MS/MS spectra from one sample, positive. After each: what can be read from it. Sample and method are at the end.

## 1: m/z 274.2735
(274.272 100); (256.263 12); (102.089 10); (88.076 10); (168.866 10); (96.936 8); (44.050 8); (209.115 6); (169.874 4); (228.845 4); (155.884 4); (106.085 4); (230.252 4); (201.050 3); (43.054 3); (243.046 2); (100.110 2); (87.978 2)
Neutral losses: H2O to 256.263. By mass alone: 88.076 C4H10NO+, 44.050 C2H6N+, 43.054 C3H7+.

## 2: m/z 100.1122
(44.050 100) (C2H6N+ (loss of C4H8)); (55.054 62) (C4H7+ (loss of C2H7N)); (100.112 53) (C6H14N+ (precursor)); (72.080 26) (C4H10N+ (loss of C2H4)); (71.930 23); (58.030 22); (70.066 22); (98.059 19); (69.032 13); (83.085 10) (C6H11+ (loss of NH3)); (72.938 10); (44.013 10); (45.032 8); (85.088 8); (58.064 8); (67.935 7); (55.934 6); (42.036 6)
Best ion formula, uncertain: C6H14N+. This spectrum alone may not be enough to confirm it.
Chance of each structure for C6H13N [M+H]+: CC1CCCCN1, p=9%; Cyclohexylamine, NC1CCCCC1, p=5%; something else, p=86%

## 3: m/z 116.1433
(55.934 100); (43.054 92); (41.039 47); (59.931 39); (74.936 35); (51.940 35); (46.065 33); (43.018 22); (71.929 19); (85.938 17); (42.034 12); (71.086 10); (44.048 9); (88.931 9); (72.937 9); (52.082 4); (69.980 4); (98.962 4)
Ion C7H18N+, likely [M+H]+ of C7H17N; structure open. Some main peaks are unassigned, so the spectrum may be mixed.

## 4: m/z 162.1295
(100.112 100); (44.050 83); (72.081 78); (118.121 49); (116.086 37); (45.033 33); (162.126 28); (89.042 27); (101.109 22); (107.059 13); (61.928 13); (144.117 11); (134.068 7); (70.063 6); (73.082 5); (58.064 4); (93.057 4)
Neutral losses: C2H6O to 116.086. By mass alone: 100.112 C6H14N+, 72.081 C4H10N+.

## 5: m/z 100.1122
(44.050 100) (C2H6N+ (loss of C4H8)); (55.054 46) (C4H7+ (loss of C2H7N)); (58.028 35); (72.081 35) (C4H10N+ (loss of C2H4)); (100.112 29) (C6H14N+ (precursor)); (71.929 21); (72.937 18); (69.034 16); (83.085 11) (C6H11+ (loss of NH3)); (41.039 7) (C3H5+ (loss of C3H9N)); (44.071 7); (70.063 5); (71.050 5); (58.962 4); (71.950 4); (58.065 4)
Best ion formula, uncertain: C6H14N+. This spectrum alone may not be enough to confirm it.
Chance of each structure for C6H13N [M+H]+: CC1CCCCN1, p=9%; Cyclohexylamine, NC1CCCCC1, p=5%; something else, p=86%

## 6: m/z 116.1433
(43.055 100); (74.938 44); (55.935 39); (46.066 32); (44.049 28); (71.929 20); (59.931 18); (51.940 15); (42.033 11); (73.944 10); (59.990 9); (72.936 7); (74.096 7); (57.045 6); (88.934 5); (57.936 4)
Ion C7H18N+, likely [M+H]+ of C7H17N; structure open.

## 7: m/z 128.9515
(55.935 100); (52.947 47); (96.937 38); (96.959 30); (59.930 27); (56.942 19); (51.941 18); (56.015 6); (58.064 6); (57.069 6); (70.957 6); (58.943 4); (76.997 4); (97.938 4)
Reads as inorganic or metal-containing ion.

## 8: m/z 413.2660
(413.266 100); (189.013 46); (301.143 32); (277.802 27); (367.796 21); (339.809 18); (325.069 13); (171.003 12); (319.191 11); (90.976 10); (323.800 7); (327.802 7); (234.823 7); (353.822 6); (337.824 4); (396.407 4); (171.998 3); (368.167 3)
Best ion formula, uncertain: C24H38NaO4+.

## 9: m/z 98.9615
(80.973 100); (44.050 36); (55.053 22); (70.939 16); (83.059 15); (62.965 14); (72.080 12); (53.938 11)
Reads as inorganic or metal-containing ion.

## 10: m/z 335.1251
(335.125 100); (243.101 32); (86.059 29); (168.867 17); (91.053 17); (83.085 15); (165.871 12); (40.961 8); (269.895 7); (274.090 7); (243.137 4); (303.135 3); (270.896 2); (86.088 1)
By mass alone: 86.059 C4H8NO+, 83.085 C6H11+.

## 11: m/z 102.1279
(58.065 100) (C3H8N+ (loss of C3H8)); (46.066 49) (C2H8N+ (loss of C4H8)); (102.128 49) (C6H16N+ (precursor)); (74.096 38) (C4H12N+ (loss of C2H4)); (72.080 16) (C4H10N+ (loss of C2H6)); (44.050 11) (C2H6N+ (loss of C4H10)); (41.038 8) (C3H5+ (loss of C3H11N))
[M+H]+ of C6H15N, probably Triethylamine, CCN(CC)CC. Likely class: Organonitrogen compounds.
Chance of each structure for C6H15N [M+H]+: Triethylamine, CCN(CC)CC, p=80%; something else, p=20%

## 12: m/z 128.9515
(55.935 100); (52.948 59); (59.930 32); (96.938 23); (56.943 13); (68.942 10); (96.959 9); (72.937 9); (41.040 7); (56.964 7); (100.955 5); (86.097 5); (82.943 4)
Reads as inorganic or metal-containing ion.

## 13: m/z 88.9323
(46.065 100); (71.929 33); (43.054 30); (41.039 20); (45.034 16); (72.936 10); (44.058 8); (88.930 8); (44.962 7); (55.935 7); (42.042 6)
Likely iron adduct ion: FeHO2+.

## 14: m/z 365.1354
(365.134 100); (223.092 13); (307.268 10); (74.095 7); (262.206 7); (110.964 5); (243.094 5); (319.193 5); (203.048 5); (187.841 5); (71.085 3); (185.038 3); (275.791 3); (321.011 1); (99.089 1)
By mass alone: 74.095 C4H12N+, 71.085 C5H11+.

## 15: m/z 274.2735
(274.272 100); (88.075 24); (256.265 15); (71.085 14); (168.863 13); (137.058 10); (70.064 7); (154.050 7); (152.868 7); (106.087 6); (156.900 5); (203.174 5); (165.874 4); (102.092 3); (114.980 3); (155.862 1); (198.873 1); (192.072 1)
[M+H]+ of C16H35NO2; a weak lead is Lauryldiethanolamine, CCCCCCCCCCCCN(CCO)CCO or something close to it.

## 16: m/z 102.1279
(58.065 100) (C3H8N+ (loss of C3H8)); (46.065 56) (C2H8N+ (loss of C4H8)); (74.097 49) (C4H12N+ (loss of C2H4)); (102.128 40) (C6H16N+ (precursor)); (72.081 26) (C4H10N+ (loss of C2H6)); (44.050 12) (C2H6N+ (loss of C4H10)); (74.060 4); (73.937 3)
[M+H]+ of C6H15N, probably Triethylamine, CCN(CC)CC. Likely class: Organonitrogen compounds.
Chance of each structure for C6H15N [M+H]+: Triethylamine, CCN(CC)CC, p=80%; something else, p=20%

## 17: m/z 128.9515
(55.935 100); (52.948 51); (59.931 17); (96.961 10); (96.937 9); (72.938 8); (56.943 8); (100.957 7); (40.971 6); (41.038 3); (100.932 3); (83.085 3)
Reads as inorganic or metal-containing ion.

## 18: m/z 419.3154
(149.023 100) (C8H5O3+); (71.086 67) (C5H11+); (57.070 64) (C4H9+); (85.100 37) (C6H13+); (65.038 15) (C5H5+); (43.055 12) (C3H7+); (239.074 10); (361.163 9); (144.962 8); (339.806 8); (87.042 7); (220.930 7); (224.927 6); (333.207 6); (127.054 6) (C10H7+); (312.001 5); (167.030 4); (80.048 4)
Best ion formula, uncertain: C26H43O4+. This spectrum alone may not be enough to confirm it.

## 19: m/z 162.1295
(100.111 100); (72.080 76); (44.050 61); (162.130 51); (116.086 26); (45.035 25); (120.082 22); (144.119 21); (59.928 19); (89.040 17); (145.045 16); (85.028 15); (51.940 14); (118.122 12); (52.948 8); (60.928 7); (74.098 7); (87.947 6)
Neutral losses: H2O to 144.119, C3H6 to 120.082. By mass alone: 72.080 C4H10N+, 44.050 C2H6N+.

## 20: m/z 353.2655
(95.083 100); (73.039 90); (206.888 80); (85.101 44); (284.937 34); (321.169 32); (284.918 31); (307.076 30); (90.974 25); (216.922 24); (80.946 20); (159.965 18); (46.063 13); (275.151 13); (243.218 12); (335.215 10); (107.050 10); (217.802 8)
By mass alone: 107.050 C7H7O+, 85.101 C6H13+, 73.039 C2H5N2O+.

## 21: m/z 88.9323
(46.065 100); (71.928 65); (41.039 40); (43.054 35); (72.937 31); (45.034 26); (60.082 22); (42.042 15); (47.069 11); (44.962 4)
Likely iron adduct ion: FeHO2+.

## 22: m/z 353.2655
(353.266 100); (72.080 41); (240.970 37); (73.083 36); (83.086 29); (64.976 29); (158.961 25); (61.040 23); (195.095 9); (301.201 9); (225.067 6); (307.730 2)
By mass alone: 83.086 C6H11+, 72.080 C4H10N+.

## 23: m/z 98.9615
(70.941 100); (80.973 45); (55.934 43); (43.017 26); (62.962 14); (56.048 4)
Reads as inorganic or metal-containing ion.

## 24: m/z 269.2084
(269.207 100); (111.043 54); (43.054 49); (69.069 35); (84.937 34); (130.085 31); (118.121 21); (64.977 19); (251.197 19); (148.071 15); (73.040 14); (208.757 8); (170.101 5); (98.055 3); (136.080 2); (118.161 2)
Neutral losses: H2O to 251.197. By mass alone: 43.054 C3H7+.

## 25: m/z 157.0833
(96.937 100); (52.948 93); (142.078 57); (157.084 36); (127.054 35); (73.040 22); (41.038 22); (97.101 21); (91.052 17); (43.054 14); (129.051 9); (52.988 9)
Reads as inorganic or metal-containing ion. This scan alone may not settle the call.

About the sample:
Organism: Homo sapiens
Instrument: 6545 Q-TOF LC/MS
Dataset: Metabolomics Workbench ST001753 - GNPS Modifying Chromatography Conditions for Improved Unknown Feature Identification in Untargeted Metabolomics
